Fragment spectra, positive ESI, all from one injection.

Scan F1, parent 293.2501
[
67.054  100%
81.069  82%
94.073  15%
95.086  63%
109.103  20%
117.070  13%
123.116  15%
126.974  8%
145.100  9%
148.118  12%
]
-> Ion formula C19H33O2+; adduct and structure open. A better scan would help confirm this. (p = 0.95). Retention time: 4.7 min.
Annotated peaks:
67.054: C5H7+
81.069: C6H9+
95.086: C7H11+
117.070: C9H9+
123.116: C9H15+
145.100: C11H13+
Possible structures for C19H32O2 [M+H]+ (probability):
CC(=O)OCCCC(C)C1CCC(C)C2CCC(C)=CC21: 0.12
Farnesyl butanoate, CCCC(=O)OCC=C(C)CCC=C(C)CCC=C(C)C: 0.10
Androstane-3,17-diol, CC12CCC3C(CCC4CC(O)CCC43C)C1CCC2O: 0.05
not listed: 0.73

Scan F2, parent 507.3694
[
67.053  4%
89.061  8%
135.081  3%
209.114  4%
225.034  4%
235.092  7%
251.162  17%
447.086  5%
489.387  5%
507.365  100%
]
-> Tentative composition C28H52NaO6+. A better scan would help confirm this. (p = 0.72). Retention time: 4.7 min.
Annotated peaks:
67.053: C5H7+
135.081: C9H11O+
209.114: C10H18NaO3+
251.162: C13H24NaO3+
507.365: precursor

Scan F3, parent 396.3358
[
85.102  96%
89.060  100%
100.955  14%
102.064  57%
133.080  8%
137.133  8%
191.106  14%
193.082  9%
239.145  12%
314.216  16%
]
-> Tentatively 2-[2-[2-[2-(2-decoxyethoxy)ethoxy]ethoxy]ethoxy]ethanol, CCCCCCCCCCOCCOCCOCCOCCOCCO or a related isomer (C20H42O6, [M+NH4]+). (p = 0.58). Retention time: 4.7 min.
Annotated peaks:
85.102: C6H13+
89.060: C4H9O2+
137.133: C10H17+
Possible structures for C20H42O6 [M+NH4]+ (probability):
2-[2-[2-[2-(2-decoxyethoxy)ethoxy]ethoxy]ethoxy]ethanol, CCCCCCCCCCOCCOCCOCCOCCOCCO: 0.58
not listed: 0.42

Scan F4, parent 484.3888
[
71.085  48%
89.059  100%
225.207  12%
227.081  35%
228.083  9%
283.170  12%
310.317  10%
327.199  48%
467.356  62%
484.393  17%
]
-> C24H54NO8+; most likely C24H50O8 as [M+NH4]+. No structure assigned. Likely class: Organooxygen compounds. A better scan would help confirm this. (p = 0.88). Retention time: 4.8 min.
Annotated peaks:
71.085: C5H11+
89.059: C4H9O2+
467.356: C24H51O8+ (loss of NH3)
Possible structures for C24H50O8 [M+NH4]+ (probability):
CCCCCCCCCCOCCOCCOCCOCCOCCOCCOCCO: 0.25
CCCCCC(CCC)COCCOCCOCCOCCOCCOCCOCCO: 0.04
CCCCCCCCC(C)OCCOCCOCCOCCOCCOCCOCCO (in silico): 0.04
not listed: 0.67

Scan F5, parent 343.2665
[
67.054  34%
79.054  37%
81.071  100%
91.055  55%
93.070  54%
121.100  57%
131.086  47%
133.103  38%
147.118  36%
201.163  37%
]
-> Tentative composition C23H35O2+. Retention time: 4.8 min.

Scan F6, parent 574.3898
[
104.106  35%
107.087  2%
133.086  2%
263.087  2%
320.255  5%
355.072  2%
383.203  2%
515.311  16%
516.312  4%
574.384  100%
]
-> Probably LPC 20:0, C28H58NO7P, as [M+Na]+. A better scan would help confirm this. (p = 0.73). Retention time: 4.8 min.
Annotated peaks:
104.106: C5H14NO+
320.255: C18H35NNaO2+
574.384: precursor

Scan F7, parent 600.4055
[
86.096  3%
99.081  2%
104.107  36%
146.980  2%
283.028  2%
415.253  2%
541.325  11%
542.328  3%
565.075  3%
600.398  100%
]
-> C30H60NNaO7P+; most likely C30H60NO7P as [M+Na]+. No structure assigned. Likely class: Glycerophospholipids. (p = 0.82). Retention time: 4.8 min.
Annotated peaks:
86.096: C5H12N+
104.107: C5H14NO+
541.325: C27H51NaO7P+ (loss of C3H9N)
600.398: precursor

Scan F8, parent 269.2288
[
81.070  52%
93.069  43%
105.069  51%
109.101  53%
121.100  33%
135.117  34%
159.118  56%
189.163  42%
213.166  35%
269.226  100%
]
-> Ion formula C20H29+; adduct and structure open. (p = 0.95). Retention time: 4.9 min.
Annotated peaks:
81.070: C6H9+
93.069: C7H9+
105.069: C8H9+
109.101: C8H13+
121.100: C9H13+
135.117: C10H15+
189.163: C14H21+ (loss of C6H8)
269.226: precursor

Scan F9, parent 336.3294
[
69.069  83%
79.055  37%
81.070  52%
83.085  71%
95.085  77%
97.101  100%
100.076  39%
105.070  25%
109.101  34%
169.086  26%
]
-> Tentative composition C22H42NO+. (p = 0.80). Retention time: 4.9 min.
Annotated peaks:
69.069: C5H9+
79.055: C6H7+
81.070: C6H9+
83.085: C6H11+
95.085: C7H11+
97.101: C7H13+
105.070: C8H9+
109.101: C8H13+

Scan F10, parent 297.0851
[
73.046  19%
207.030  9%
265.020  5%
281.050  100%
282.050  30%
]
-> Likely Fluzinamide, CNC(=O)N1CC(Oc2cccc(C(F)(F)F)c2)C1 (C12H13F3N2O2, [M+Na]+). (p = 0.71). Retention time: 5.0 min.
Annotated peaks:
281.050: C11H9F3N2NaO2+ (loss of CH4)
Possible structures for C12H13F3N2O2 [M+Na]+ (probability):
Fluzinamide, CNC(=O)N1CC(Oc2cccc(C(F)(F)F)c2)C1: 0.71
not listed: 0.29

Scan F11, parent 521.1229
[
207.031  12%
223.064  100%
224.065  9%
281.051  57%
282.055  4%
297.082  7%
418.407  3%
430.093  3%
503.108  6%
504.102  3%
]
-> Reads as siloxane background ion. (p = 0.95). Retention time: 5.0 min.

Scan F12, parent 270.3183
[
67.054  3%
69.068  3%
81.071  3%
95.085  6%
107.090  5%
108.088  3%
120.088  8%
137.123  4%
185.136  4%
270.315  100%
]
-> Ion formula C18H40N+; adduct and structure open. A better scan would help confirm this. Retention time: 5.1 min.

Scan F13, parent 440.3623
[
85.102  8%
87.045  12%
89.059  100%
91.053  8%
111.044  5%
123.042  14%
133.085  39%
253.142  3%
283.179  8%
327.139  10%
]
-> Tentatively CCCCCCCCCCOCCOCCOCCOCCOCCOCCO or a related isomer (C22H46O7, [M+NH4]+). A better scan would help confirm this. (p = 0.53). Retention time: 5.2 min.
Annotated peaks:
89.059: C4H9O2+
91.053: C7H7+
111.044: C6H7O2+
133.085: C6H13O3+
Possible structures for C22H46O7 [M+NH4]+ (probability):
CCCCCCCCCCOCCOCCOCCOCCOCCOCCO: 0.53
not listed: 0.47

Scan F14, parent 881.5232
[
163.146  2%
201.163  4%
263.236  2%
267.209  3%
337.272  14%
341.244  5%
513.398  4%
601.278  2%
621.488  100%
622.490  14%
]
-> Ion formula C47H78O13P+; adduct and structure open. Retention time: 5.2 min.

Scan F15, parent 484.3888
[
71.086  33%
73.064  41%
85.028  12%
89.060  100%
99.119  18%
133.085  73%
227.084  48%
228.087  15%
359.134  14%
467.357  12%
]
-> C24H54NO8+; most likely C24H50O8 as [M+NH4]+. No structure assigned. Likely class: Organooxygen compounds. A better scan would help confirm this. (p = 0.93). Retention time: 5.2 min.
Annotated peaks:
71.086: C5H11+
73.064: C4H9O+
85.028: C4H5O2+
89.060: C4H9O2+
133.085: C6H13O3+
467.357: C24H51O8+ (loss of NH3)
Possible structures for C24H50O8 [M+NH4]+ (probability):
CCCCCCCCCCOCCOCCOCCOCCOCCOCCOCCO: 0.42
CCCCCC(CCC)COCCOCCOCCOCCOCCOCCOCCO: 0.06
CC(C)CCCCCCCOCCOCCOCCOCCOCCOCCOCCO: 0.03
not listed: 0.49

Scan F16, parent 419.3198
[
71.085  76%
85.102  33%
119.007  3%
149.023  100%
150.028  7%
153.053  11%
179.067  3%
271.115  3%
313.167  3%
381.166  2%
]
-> [M+H]+ of C26H42O4; probably Diisononyl phthalate, CC(C)CCCCCCOC(=O)c1ccccc1C(=O)OCCCCCCC(C)C or a near isomer. Likely class: Benzene and substituted derivatives. A better scan would help confirm this. (p = 0.77). Retention time: 5.2 min.
Annotated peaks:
71.085: C5H11+
149.023: C8H5O3+
Possible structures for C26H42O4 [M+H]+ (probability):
Diisononyl phthalate, CC(C)CCCCCCOC(=O)c1ccccc1C(=O)OCCCCCCC(C)C: 0.37
Bis(3,5,5-trimethylhexyl) phthalate, CC(CCOC(=O)c1ccccc1C(=O)OCCC(C)CC(C)(C)C)CC(C)(C)C: 0.08
bis(2,4-dimethylheptyl) benzene-1,2-dicarboxylate, CCCC(C)CC(C)COC(=O)c1ccccc1C(=O)OCC(C)CC(C)CCC: 0.04
Dinonyl phthalate, CCCCCCCCCOC(=O)c1ccccc1C(=O)OCCCCCCCCC: 0.03
not listed: 0.48

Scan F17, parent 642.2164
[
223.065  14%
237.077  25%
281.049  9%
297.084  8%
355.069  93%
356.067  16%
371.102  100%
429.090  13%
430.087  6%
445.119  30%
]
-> Reads as siloxane background ion. (p = 0.95). Retention time: 5.3 min.

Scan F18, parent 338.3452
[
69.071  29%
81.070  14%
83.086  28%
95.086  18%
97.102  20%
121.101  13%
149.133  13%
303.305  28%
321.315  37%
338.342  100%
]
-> Tentatively the lipid FA 22:1 amide (C22H43NO, [M+H]+). (p = 0.57). Retention time: 5.3 min.
Annotated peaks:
69.071: C5H9+
81.070: C6H9+
83.086: C6H11+
95.086: C7H11+
97.102: C7H13+
121.101: C9H13+
149.133: C11H17+
303.305: C22H39+ (loss of H2O + NH3)
321.315: C22H41O+ (loss of NH3)
338.342: precursor

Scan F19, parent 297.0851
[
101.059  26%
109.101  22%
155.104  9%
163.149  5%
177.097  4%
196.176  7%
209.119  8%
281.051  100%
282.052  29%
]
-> [M+Na]+ of C12H13F3N2O2; best candidate, uncertain: Fluzinamide, CNC(=O)N1CC(Oc2cccc(C(F)(F)F)c2)C1. (p = 0.64). Retention time: 5.4 min.
Annotated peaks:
101.059: C5H9O2+
109.101: C8H13+
281.051: C11H9F3N2NaO2+ (loss of CH4)
Possible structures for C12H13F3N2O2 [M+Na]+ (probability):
Fluzinamide, CNC(=O)N1CC(Oc2cccc(C(F)(F)F)c2)C1: 0.64
not listed: 0.36

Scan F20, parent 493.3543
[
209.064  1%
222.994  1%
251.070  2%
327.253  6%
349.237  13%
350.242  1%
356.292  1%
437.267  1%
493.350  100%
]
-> Ion formula C27H50NaO6+; adduct and structure open. A better scan would help confirm this. Retention time: 5.5 min.

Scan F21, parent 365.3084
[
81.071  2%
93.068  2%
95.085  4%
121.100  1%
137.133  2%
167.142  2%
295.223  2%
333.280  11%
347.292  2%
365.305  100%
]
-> Ion formula C23H41O3+; adduct and structure open. Retention time: 5.5 min.

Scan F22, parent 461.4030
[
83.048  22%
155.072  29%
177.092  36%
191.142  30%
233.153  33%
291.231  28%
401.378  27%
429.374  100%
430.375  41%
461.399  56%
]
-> Ion formula C30H53O3+; adduct and structure open. Retention time: 5.5 min.

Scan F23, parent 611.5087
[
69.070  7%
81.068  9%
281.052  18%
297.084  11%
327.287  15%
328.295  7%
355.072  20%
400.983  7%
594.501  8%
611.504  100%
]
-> Fragments with one fitting formula: 69.070 C5H9+. Retention time: 5.6 min.

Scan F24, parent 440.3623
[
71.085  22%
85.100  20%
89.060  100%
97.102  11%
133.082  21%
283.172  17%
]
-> C22H50NO7+; most likely C22H46O7 as [M+NH4]+. No structure assigned. Likely class: Organooxygen compounds. A better scan would help confirm this. (p = 0.91). Retention time: 5.6 min.
Annotated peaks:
71.085: C5H11+
89.060: C4H9O2+
Possible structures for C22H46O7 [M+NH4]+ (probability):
CCCCCCCCC(C)OCCOCCOCCOCCOCCOCCO (in silico): 0.08
CCCCCCCCCCOCCOCCOCCOCCOCCOCCO: 0.07
CCCCCCC(CCC)OCCOCCOCCOCCOCCOCCO: 0.04
CCCCCC(CCCC)OCCOCCOCCOCCOCCOCCO: 0.03
not listed: 0.78

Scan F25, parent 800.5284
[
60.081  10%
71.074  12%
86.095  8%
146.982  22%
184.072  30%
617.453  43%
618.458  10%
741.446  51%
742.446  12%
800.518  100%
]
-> Tentatively the lipid PC 36:6 (C44H76NO8P, [M+Na]+). (p = 0.56). Retention time: 5.7 min.
Annotated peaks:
60.081: C3H10N+
146.982: C2H5NaO4P+
741.446: C41H67NaO8P+ (loss of C3H9N)
800.518: precursor

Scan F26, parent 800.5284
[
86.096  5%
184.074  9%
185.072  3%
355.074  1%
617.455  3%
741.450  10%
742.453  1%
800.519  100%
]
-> Tentative composition C44H76NNaO8P+. Likely class: Glycerophospholipids. (p = 0.77). Retention time: 5.7 min.
Annotated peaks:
86.096: C5H12N+
617.455: C41H61O4+
800.519: precursor

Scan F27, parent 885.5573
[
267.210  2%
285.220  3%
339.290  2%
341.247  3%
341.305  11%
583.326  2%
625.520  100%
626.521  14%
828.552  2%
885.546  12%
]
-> Ion formula C47H82O13P+; adduct and structure open. Retention time: 5.7 min.

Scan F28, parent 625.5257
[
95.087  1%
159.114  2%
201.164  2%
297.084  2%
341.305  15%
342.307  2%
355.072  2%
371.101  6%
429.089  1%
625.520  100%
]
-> Tentative composition C41H69O4+. A better scan would help confirm this. (p = 0.73). Retention time: 5.8 min.
Annotated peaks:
201.164: C15H21+
341.305: C21H41O3+
625.520: precursor

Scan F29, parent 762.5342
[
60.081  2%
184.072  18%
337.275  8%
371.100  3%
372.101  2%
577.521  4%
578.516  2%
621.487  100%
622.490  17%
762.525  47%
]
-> C40H77NO10P+; most likely C40H76NO10P as [M+H]+. No structure assigned. Likely class: Glycerophospholipids. (p = 0.85). Retention time: 5.9 min.
Annotated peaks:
184.072: C9H12O4+•
621.487: C37H68NO4P+•
762.525: precursor

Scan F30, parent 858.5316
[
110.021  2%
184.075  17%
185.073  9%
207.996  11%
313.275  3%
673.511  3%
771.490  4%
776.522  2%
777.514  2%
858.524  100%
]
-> Ion formula C46H78NNaO10P+; adduct and structure open. Likely class: Glycerophospholipids. A better scan would help confirm this. (p = 0.92). Retention time: 6.0 min.
Annotated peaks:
110.021: C3H5NNaO2+
184.075: C12H10NO+
313.275: C22H35N+•
776.522: C44H75NO8P+ (loss of C2H3NaO2)
858.524: precursor

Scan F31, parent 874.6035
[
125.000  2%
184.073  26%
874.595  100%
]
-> Probably PC 42:8;O, C50H84NO9P, as [M+H]+. A better scan would help confirm this. (p = 0.75). Retention time: 6.1 min.
Annotated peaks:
125.000: C2H6O4P+
184.073: C5H15NO4P+
874.595: precursor

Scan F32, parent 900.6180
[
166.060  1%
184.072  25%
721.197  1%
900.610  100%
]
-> Tentatively the lipid PC 44:8;O2 (C52H88NO10P, [M+H-H2O]+). A better scan would help confirm this. (p = 0.59). Retention time: 6.2 min.
Annotated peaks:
184.072: C5H15NO4P+
900.610: precursor

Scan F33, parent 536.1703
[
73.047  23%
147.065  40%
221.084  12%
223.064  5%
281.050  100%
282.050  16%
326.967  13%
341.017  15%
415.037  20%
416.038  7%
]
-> Reads as siloxane background ion. (p = 0.95). Retention time: 6.2 min.

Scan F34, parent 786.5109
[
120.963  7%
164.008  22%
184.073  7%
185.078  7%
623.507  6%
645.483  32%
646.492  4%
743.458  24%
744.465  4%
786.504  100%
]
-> Tentatively the lipid PE 38:6 (C43H74NO8P, [M+Na]+). (p = 0.53). Retention time: 6.2 min.
Annotated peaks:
164.008: C2H8NNaO4P+
185.078: C7H14NaO4+
645.483: C41H66NaO4+
646.492: C37H70NNaO4P+
743.458: C41H69NaO8P+ (loss of C2H5N)
786.504: precursor

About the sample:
Instrument: 6560 Q-TOF LC/MS
Study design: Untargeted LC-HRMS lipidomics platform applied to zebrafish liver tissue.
Sample: run type: pooled QC
Data set: Lipidomics of zebrafish liver tissues
MassIVE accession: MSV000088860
